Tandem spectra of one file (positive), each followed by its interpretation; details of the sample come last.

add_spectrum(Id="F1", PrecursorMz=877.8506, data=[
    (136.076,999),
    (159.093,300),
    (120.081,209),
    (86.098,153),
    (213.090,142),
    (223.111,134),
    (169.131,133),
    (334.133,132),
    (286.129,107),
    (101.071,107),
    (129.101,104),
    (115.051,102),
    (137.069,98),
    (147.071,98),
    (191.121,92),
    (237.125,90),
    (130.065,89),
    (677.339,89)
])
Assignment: Small ions: 136.076 C8H10NO+, 130.065 C9H8N+, 120.081 C8H10N+. tR 330 s.

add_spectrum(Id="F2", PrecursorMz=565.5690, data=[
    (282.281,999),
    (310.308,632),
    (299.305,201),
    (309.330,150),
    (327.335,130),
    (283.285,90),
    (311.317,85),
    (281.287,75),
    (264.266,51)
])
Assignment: The ion is C36H73N2O2+. tR 568 s.

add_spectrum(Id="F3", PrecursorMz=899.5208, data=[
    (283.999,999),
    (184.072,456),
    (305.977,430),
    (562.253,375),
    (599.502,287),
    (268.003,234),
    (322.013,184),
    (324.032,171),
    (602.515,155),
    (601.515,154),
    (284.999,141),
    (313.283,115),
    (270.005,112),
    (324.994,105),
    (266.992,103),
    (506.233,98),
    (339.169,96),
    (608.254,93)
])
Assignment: Unknown. tR 607 s.

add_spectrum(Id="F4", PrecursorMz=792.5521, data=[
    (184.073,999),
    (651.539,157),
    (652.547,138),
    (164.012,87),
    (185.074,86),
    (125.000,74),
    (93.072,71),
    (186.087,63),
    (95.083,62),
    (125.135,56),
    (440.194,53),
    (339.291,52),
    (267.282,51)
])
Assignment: Best ion formula, uncertain: C45H79NO8P+. Estimated probability 0.75. tR 634 s.
Fragment ions: 125.000 C2H6O4P+

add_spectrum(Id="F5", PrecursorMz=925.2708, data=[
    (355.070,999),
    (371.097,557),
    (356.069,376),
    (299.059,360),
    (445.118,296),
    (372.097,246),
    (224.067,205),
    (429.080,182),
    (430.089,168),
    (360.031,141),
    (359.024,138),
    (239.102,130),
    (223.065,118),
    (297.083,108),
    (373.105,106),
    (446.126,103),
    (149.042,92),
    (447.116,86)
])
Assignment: Likely siloxane background ion. Estimated probability 0.95. tR 684 s.

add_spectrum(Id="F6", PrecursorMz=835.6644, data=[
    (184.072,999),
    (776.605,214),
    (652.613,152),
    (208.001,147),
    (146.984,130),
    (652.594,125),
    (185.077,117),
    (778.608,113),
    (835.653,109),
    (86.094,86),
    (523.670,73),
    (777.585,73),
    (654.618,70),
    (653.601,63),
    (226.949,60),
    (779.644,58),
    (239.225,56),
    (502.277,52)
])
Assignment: Best ion formula, uncertain: C47H93N2NaO6P+. This spectrum alone may not be enough to confirm it. Estimated probability 0.75. tR 795 s.
Fragment ions: 778.608 C44H86NNaO6P+ (C3H7N lost); 777.585 C43H83N2NaO6P+ (C4H10 lost); 654.618 C44H80NO2+; 146.984 C4H4O4P+

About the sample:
MS platform: maXis
Study design: Mouse liver extracts from antibiotic-treated mice that were gavaged with bile acids (glycocholic, taurocholic and amino acid-conjugated cholic acids). The study looks at bile acid conjugates in the liver.
Run type: blank
Data set: Antibiotic Mice Liver data
